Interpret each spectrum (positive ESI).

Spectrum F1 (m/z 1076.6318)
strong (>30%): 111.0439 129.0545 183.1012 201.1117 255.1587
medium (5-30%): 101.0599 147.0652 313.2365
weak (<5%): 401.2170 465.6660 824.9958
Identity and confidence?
Fragments with one fitting formula: 129.0545 C6H9O3+, 111.0439 C6H7O2+, 101.0599 C5H9O2+. No formula scored well. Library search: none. It comes off at 24.9 min.

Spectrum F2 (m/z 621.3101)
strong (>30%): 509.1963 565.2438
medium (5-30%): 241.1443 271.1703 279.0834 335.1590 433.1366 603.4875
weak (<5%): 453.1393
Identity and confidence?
The ion is C33H51O7P2+. This scan alone may not settle the call. It comes off at 27.1 min.

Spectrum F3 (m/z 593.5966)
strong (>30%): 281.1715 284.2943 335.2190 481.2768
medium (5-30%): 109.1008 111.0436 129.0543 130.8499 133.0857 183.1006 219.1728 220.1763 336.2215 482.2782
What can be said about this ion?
Ion formula probably C38H77N2O2+. This scan alone may not settle the call. It comes off at 25.5 min.

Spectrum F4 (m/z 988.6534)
strong (>30%): 111.0440 [C6H7O2+] 129.0545 [C6H9O3+] 183.1014 [C10H15O3+] 201.1119 [C10H17O4+] 255.1589 [C14H23O4+] 313.2371 [C18H33O4+]
medium (5-30%): 101.0597 [C5H9O2+] 147.0650 [C6H11O4+] 401.2160 [C20H33O8+]
weak (<5%): 513.3418 [C28H49O8+]
Best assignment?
Ion formula probably C52H94NO16+. Confidence 0.64. It comes off at 24.9 min.

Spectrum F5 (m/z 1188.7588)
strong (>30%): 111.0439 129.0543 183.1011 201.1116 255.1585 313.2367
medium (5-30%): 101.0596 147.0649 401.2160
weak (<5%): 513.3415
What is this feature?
Fragments with one fitting formula: 111.0439 C6H7O2+, 101.0596 C5H9O2+. No formula scored well. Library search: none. It comes off at 24.8 min.

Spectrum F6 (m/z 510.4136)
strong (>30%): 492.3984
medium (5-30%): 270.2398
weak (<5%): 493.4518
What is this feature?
Ion formula probably C30H56NO5+. It comes off at 26.2 min.

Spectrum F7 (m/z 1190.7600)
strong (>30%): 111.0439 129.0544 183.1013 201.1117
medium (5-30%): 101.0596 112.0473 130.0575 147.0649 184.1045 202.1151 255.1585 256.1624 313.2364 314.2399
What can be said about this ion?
Ion formula probably C63H106N5O16+. What was isolated is the M+2 isotope of that ion. Confidence 0.58. It comes off at 25.0 min.

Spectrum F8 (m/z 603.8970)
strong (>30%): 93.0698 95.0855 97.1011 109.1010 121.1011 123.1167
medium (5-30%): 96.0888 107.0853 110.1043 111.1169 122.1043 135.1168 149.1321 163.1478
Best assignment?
Fragments with one fitting formula: 163.1478 C12H19+, 149.1321 C11H17+, 135.1168 C10H15+, 123.1167 C9H15+, 121.1011 C9H13+, 111.1169 C8H15+, 109.1010 C8H13+, 107.0853 C8H11+, 97.1011 C7H13+, 95.0855 C7H11+, 93.0698 C7H9+. No formula scored well. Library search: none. It comes off at 25.2 min.

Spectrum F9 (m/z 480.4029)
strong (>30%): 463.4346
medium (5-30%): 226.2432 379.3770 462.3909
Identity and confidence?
Ion formula probably C29H54NO4+. This scan alone may not settle the call. Some main peaks are unassigned, so the spectrum may be mixed. It comes off at 24.8 min.

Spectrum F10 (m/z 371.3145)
strong (>30%): 101.0597 [C5H9O2+] 111.0440 [C6H7O2+] 129.0544 [C6H9O3+]
medium (5-30%): 147.0650 [C6H11O4+]
What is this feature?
[M+H]+ of C22H42O4, probably Di(2-ethylhexyl) adipate, CCCCC(CC)COC(=O)CCCCC(=O)OCC(CC)CCCC. Confidence 0.76. It comes off at 26.3 min.
Candidates for C22H42O4 [M+H]+, with the chance of each: Di(2-ethylhexyl) adipate, CCCCC(CC)COC(=O)CCCCC(=O)OCC(CC)CCCC 76%; Dioctyl adipate, CCCCCCCCOC(=O)CCCCC(=O)OCCCCCCCC 7%; something else 17%

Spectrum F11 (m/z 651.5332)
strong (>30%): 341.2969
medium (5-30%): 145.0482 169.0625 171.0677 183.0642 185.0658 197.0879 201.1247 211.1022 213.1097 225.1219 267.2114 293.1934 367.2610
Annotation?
The ion is C43H71O4+. This scan alone may not settle the call. Some main peaks are unassigned, so the spectrum may be mixed. It comes off at 26.0 min.

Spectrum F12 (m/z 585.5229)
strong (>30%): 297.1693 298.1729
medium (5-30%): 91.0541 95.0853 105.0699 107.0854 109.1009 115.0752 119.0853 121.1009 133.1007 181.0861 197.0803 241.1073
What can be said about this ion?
Fragments with one fitting formula: 133.1007 C10H13+, 121.1009 C9H13+, 119.0853 C9H11+, 115.0752 C6H11O2+, 109.1009 C8H13+, 107.0854 C8H11+, 105.0699 C8H9+, 95.0853 C7H11+, 91.0541 C7H7+. Commonly read as 91.0541 (benzyl or tropylium), though other structures fit. No formula scored well. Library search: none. It comes off at 25.6 min.

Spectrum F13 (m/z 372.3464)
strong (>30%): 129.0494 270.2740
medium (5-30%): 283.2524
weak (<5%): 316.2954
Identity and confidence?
The ion is C22H46NO3+. This scan alone may not settle the call. Some main peaks are unassigned, so the spectrum may be mixed. It comes off at 25.9 min.

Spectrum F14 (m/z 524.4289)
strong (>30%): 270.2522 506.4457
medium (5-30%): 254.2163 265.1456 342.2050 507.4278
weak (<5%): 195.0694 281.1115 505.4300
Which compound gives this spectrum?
Ion formula probably C31H58NO5+. This scan alone may not settle the call. Some main peaks are unassigned, so the spectrum may be mixed. It comes off at 26.2 min.

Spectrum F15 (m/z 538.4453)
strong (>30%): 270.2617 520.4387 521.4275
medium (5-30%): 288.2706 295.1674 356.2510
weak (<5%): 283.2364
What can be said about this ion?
Ion formula probably C32H60NO5+. This scan alone may not settle the call. It comes off at 26.8 min.

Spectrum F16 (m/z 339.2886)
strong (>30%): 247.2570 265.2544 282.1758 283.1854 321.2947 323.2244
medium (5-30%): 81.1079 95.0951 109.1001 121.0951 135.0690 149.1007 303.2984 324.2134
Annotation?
The ion is C21H39O3+. This scan alone may not settle the call. Some main peaks are unassigned, so the spectrum may be mixed. It comes off at 24.8 min.

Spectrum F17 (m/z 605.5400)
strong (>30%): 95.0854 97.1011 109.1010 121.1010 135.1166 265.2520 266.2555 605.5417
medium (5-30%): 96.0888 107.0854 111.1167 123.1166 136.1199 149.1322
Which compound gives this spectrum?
Ion formula probably C39H71O4+. It comes off at 26.1 min.

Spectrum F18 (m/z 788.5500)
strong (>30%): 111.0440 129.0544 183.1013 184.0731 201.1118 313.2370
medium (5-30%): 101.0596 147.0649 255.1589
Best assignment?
Fragments with one fitting formula: 129.0544 C6H9O3+, 111.0440 C6H7O2+, 101.0596 C5H9O2+. No formula scored well. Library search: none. It comes off at 25.1 min.

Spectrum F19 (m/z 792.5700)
strong (>30%): 184.0730 [C5H15NO4P+]
medium (5-30%): 481.2765 535.3185 607.5541
Identity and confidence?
Likely formula C42H82NO10P ([M+H]+, ion C42H83NO10P+). Confidence 0.78. It comes off at 25.5 min.

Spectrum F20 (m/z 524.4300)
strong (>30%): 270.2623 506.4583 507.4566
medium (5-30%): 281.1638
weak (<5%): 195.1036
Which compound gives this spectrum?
Ion formula probably C31H58NO5+. This scan alone may not settle the call. Some main peaks are unassigned, so the spectrum may be mixed. It comes off at 25.1 min.

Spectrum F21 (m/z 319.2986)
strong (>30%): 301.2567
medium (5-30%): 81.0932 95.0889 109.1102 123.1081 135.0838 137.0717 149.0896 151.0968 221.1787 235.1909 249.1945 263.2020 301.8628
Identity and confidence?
The ion is C22H39O+. This scan alone may not settle the call. Some main peaks are unassigned, so the spectrum may be mixed. It comes off at 26.3 min.

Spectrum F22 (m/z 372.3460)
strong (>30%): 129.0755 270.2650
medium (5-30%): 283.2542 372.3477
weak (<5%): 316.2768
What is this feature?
Ion formula probably C22H46NO3+. This scan alone may not settle the call. Some main peaks are unassigned, so the spectrum may be mixed. It comes off at 24.6 min.

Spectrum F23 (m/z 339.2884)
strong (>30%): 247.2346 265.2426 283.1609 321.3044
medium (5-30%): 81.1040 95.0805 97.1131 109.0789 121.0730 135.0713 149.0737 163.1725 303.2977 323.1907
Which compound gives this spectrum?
The ion is C21H39O3+. This scan alone may not settle the call. Some main peaks are unassigned, so the spectrum may be mixed. It comes off at 26.3 min.

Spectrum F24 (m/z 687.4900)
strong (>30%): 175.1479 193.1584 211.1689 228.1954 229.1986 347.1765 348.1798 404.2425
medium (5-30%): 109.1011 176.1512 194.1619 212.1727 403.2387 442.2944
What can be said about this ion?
Fragments with one fitting formula: 109.1011 C8H13+. No formula scored well. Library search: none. It comes off at 26.4 min.

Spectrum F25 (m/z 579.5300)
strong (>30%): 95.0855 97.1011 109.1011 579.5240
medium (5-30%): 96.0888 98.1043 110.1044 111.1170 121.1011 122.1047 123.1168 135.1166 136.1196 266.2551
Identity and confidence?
Fragments with one fitting formula: 135.1166 C10H15+, 123.1168 C9H15+, 121.1011 C9H13+, 111.1170 C8H15+, 109.1011 C8H13+, 97.1011 C7H13+, 95.0855 C7H11+. No formula scored well. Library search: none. It comes off at 27.1 min.

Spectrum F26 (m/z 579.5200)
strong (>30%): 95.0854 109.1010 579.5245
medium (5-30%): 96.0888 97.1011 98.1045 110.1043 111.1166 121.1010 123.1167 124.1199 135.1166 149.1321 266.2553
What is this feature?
Fragments with one fitting formula: 149.1321 C11H17+, 135.1166 C10H15+, 123.1167 C9H15+, 121.1010 C9H13+, 111.1166 C8H15+, 109.1010 C8H13+, 97.1011 C7H13+, 95.0854 C7H11+. No formula scored well. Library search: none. It comes off at 25.9 min.

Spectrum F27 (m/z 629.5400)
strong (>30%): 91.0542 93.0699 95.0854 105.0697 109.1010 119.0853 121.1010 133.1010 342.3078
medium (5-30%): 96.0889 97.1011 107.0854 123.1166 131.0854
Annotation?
Fragments with one fitting formula: 133.1010 C10H13+, 131.0854 C10H11+, 123.1166 C9H15+, 121.1010 C9H13+, 119.0853 C9H11+, 109.1010 C8H13+, 107.0854 C8H11+, 105.0697 C8H9+, 97.1011 C7H13+, 95.0854 C7H11+, 93.0699 C7H9+, 91.0542 C7H7+. Commonly read as 91.0542 (benzyl or tropylium), though other structures fit. No formula scored well. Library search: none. It comes off at 26.3 min.

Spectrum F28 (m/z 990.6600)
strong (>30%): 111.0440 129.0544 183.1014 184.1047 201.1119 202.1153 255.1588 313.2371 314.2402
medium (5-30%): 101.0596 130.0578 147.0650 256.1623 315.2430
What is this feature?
Fragments with one fitting formula: 129.0544 C6H9O3+, 111.0440 C6H7O2+, 101.0596 C5H9O2+. No formula scored well. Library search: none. It comes off at 25.0 min.

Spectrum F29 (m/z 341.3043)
strong (>30%): 341.3044 [C21H41O3+ precursor]
medium (5-30%): 95.0855 [C7H11+] 97.1011 [C7H13+] 109.1010 [C8H13+] 111.1167 [C8H15+] 123.1167 [C9H15+] 285.2784 [C18H37O2+ loss of C3H4O] 296.2943
weak (<5%): 103.0751 [C5H11O2+] 121.1010 [C9H13+] 135.1166 [C10H15+] 137.1322 [C10H17+] 267.2685 [C18H35O+ loss of C3H6O2] 285.1489
Which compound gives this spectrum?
A weak lead: MG 18:0, C21H42O4, [M+H-H2O]+. Confidence 0.62. It comes off at 25.4 min.

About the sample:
Organism: Homo sapiens
MS platform: LTQ Orbitrap Velos
Preparation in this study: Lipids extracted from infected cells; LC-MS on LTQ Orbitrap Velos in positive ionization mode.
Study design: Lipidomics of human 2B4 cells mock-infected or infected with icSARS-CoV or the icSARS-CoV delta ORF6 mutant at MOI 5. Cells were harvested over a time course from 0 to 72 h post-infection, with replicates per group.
Run details: dose: MOI 5; method: lipidomics, positive ionization, LTQ Orbitrap Velos; strain: 2B4; time: 48 h post-infection; material: cells; treatment: icSARS-CoV delta ORF6 mutant infection
Project: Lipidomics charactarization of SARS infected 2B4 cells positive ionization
